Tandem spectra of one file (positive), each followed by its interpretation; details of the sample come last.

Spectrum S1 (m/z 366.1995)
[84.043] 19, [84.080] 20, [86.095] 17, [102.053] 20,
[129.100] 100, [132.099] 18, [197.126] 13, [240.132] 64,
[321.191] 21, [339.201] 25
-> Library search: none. Formula: undetermined. Small ions: 86.095 C5H12N+, 84.080 C5H10N+. tR 2.3 min.

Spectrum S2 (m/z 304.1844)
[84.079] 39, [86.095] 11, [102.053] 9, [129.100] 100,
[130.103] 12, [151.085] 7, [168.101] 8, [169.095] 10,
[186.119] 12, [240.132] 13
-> Ion formula probably C13H26N3O5+. A better scan would help confirm this. tR 1.2 min.

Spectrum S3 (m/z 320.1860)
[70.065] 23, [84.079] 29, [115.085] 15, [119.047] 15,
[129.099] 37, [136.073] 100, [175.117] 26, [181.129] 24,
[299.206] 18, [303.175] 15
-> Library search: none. Formula: undetermined. Small ions: 84.079 C5H10N+, 70.065 C4H8N+. tR 1.9 min.

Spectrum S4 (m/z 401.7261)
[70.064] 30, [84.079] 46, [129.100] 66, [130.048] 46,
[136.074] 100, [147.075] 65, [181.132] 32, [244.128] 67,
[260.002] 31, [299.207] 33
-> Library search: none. Formula: undetermined. Small ions: 147.075 C5H11N2O3+, 84.079 C5H10N+, 70.064 C4H8N+. tR 2.5 min.

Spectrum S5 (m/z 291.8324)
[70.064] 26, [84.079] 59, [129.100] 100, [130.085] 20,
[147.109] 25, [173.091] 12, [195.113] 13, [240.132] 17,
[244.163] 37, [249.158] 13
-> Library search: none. Formula: undetermined. Small ions: 84.079 C5H10N+, 70.064 C4H8N+. tR 0.6 min.

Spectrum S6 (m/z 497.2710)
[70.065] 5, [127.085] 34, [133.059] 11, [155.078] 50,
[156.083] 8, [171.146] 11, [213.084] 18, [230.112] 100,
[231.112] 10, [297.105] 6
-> Tentatively CCC(C)C(NC(=O)C1CCCN1C(=O)CN)C(=O)N1CCCC1C(=O)NC(CC(N)=O)C(=O)O or a related isomer (C22H36N6O7, [M+H]+). Likely class: Polypeptides. Estimated probability 0.52. tR 2.4 min.
Chance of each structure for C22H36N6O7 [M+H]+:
- CCC(C)C(NC(=O)C1CCCN1C(=O)CN)C(=O)N1CCCC1C(=O)NC(CC(N)=O)C(=O)O, p=30%
- CC(C)CC(NC(=O)C1CCCN1C(=O)CN)C(=O)N1CCCC1C(=O)NC(CC(N)=O)C(=O)O (in silico), p=10%
- something else, p=60%

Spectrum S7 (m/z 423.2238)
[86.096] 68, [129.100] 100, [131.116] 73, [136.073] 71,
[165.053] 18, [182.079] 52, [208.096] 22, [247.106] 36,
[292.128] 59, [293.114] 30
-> Ion formula probably C20H31N4O6+. A better scan would help confirm this. Estimated probability 0.87. tR 2.6 min.

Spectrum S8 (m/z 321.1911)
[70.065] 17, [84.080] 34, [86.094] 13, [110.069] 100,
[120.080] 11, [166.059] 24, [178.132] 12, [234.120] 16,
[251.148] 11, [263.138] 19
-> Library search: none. Formula: undetermined. Small ions: 84.080 C5H10N+, 70.065 C4H8N+. tR 2.6 min.

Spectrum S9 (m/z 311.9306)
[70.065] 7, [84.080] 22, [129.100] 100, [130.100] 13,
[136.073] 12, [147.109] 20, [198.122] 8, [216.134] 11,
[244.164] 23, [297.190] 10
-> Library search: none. Formula: undetermined. Small ions: 84.080 C5H10N+, 70.065 C4H8N+. tR 2.3 min.

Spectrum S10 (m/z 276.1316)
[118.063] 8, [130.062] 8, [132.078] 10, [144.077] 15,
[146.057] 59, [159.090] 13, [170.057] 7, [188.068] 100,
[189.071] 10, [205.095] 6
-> Ion formula C14H18N3O3+; adduct and structure open. Much of the strong signal is not assigned to this ion. tR 1.7 min.

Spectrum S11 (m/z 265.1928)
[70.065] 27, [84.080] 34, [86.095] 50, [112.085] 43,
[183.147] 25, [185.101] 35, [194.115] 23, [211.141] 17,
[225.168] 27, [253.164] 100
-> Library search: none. Formula: undetermined. Small ions: 70.065 C4H8N+. tR 0.9 min.

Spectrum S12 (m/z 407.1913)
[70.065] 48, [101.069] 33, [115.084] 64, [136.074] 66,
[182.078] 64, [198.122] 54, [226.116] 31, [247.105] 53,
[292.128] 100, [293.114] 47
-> Likely Pro-Gln-Tyr, NC(=O)CCC(NC(=O)C1CCCN1)C(=O)NC(Cc1ccc(O)cc1)C(=O)O or a close isomer (C19H26N4O6, [M+H]+). Likely class: Polypeptides. Estimated probability 0.79. tR 0.8 min.
Chance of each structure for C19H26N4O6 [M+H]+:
- Pro-Gln-Tyr, NC(=O)CCC(NC(=O)C1CCCN1)C(=O)NC(Cc1ccc(O)cc1)C(=O)O, p=79%
- something else, p=21%

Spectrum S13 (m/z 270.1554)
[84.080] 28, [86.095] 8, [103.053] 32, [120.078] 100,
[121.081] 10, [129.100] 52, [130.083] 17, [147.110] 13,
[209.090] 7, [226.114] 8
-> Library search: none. Formula: undetermined. Small ions: 84.080 C5H10N+. tR 1.9 min.

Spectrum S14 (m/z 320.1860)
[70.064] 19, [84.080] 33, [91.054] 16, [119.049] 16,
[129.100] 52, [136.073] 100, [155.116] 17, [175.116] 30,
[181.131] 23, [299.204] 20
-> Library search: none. Formula: undetermined. Small ions: 91.054 C7H7+, 84.080 C5H10N+, 70.064 C4H8N+. tR 1.8 min.

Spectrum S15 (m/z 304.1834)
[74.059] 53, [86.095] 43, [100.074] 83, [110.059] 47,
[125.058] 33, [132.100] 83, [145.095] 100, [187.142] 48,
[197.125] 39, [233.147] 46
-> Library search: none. Formula: undetermined. Small ions: 86.095 C5H12N+, 74.059 C3H8NO+. tR 1.1 min.

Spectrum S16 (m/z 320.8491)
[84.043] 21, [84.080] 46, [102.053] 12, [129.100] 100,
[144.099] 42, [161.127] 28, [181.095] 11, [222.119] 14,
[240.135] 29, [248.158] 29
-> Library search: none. Formula: undetermined. Small ions: 84.080 C5H10N+. tR 1.7 min.

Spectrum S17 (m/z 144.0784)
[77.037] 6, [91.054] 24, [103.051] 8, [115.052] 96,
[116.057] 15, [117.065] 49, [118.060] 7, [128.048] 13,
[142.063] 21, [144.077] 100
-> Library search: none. Formula: undetermined. tR 1.3 min.

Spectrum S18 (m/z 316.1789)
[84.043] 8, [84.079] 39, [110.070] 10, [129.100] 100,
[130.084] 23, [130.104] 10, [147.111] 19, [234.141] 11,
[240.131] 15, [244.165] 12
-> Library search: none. Formula: undetermined. tR 0.7 min.

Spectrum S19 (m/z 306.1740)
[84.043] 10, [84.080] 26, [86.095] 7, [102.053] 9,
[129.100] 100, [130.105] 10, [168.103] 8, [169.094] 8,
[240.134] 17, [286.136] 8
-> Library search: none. Formula: undetermined. Small ions: 86.095 C5H12N+, 84.080 C5H10N+. tR 1.2 min.

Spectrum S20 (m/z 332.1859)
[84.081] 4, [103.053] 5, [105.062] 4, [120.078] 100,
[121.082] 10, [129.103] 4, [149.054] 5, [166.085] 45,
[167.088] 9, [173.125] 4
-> Ion formula probably C19H26NO4+. This spectrum alone may not be enough to confirm it. Estimated probability 0.54. tR 0.5 min.

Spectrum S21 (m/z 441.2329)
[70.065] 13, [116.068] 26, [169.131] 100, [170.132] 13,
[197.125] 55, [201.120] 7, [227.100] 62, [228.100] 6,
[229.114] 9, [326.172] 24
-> C20H33N4O7+; most likely C20H32N4O7 as [M+H]+. No structure assigned. Likely class: Polypeptides. Estimated probability 0.98. tR 1.2 min.
Chance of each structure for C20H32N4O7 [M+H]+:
- CC(C)C(NC(=O)C1CCCN1)C(=O)NC(CCC(=O)O)C(=O)N1CCCC1C(=O)O (in silico), p=22%
- something else, p=78%

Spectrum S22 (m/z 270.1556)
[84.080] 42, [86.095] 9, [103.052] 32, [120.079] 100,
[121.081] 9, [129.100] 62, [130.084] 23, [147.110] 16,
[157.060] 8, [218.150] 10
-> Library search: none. Formula: undetermined. Small ions: 84.080 C5H10N+. tR 1.9 min.

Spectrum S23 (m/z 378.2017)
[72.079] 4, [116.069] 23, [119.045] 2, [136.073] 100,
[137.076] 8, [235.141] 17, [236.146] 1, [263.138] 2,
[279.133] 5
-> Likely Tyr-Val-Pro, CC(C)C(NC(=O)C(N)Cc1ccc(O)cc1)C(=O)N1CCCC1C(=O)O or a close isomer (C19H27N3O5, [M+H]+). Likely class: Carboxylic acids and derivatives. Estimated probability 0.79. tR 1.8 min.
Chance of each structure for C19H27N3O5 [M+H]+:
- Tyr-Val-Pro, CC(C)C(NC(=O)C(N)Cc1ccc(O)cc1)C(=O)N1CCCC1C(=O)O, p=79%
- something else, p=21%

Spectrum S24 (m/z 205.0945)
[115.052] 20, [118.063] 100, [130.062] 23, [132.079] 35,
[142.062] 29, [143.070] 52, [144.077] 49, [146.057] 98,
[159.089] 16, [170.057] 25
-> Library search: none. Formula: undetermined. Mass differences fit H2O + NH3 to 170.057, CH2O2 to 159.089, C2H5NO2 to 130.062. tR 1.0 min.

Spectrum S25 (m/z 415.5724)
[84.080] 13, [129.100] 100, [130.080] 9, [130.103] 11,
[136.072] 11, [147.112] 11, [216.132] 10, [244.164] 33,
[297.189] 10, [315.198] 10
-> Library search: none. Formula: undetermined. Small ions: 147.112 C6H15N2O2+, 84.080 C5H10N+. tR 2.3 min.

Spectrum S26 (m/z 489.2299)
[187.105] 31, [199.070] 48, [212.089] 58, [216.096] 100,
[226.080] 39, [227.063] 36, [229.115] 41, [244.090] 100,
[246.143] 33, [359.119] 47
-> Tentatively CCC(C)C(NC(=O)C(CC(N)=O)NC(=O)C(CCC(=O)O)NC(=O)C(N)CC(N)=O)C(=O)O or a related isomer (C19H32N6O9, [M+H]+). Estimated probability 0.52. tR 1.0 min.
Chance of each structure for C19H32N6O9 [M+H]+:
- CCC(C)C(NC(=O)C(CC(N)=O)NC(=O)C(CCC(=O)O)NC(=O)C(N)CC(N)=O)C(=O)O, p=25%
- CC(C)CC(NC(=O)C(CC(N)=O)NC(=O)C(CCC(=O)O)NC(=O)C(N)CC(N)=O)C(=O)O (in silico), p=8%
- something else, p=67%

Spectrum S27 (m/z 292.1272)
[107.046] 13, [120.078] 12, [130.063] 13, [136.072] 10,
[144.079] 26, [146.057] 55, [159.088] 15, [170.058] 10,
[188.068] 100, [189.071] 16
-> Ion formula C14H18N3O4+; adduct and structure open. Likely class: Carboxylic acids and derivatives. Estimated probability 1.00. tR 1.6 min.

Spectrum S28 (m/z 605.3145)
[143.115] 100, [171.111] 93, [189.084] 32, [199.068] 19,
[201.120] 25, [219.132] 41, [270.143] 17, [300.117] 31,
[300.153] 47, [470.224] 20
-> C25H45N6O11+; most likely C25H44N6O11 as [M+H]+. No structure assigned. Estimated probability 0.84. tR 1.7 min.

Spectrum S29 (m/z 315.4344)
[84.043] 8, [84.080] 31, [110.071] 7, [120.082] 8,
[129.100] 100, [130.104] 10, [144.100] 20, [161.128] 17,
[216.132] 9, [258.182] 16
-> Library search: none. Formula: undetermined. Small ions: 84.080 C5H10N+. tR 2.6 min.

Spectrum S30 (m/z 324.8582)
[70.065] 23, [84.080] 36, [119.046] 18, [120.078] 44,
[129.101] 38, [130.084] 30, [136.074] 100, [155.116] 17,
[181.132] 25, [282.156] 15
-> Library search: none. Formula: undetermined. Small ions: 84.080 C5H10N+, 70.065 C4H8N+. tR 2.4 min.

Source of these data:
Organism or sample type: Mus musculus
Instrument: impact
Method: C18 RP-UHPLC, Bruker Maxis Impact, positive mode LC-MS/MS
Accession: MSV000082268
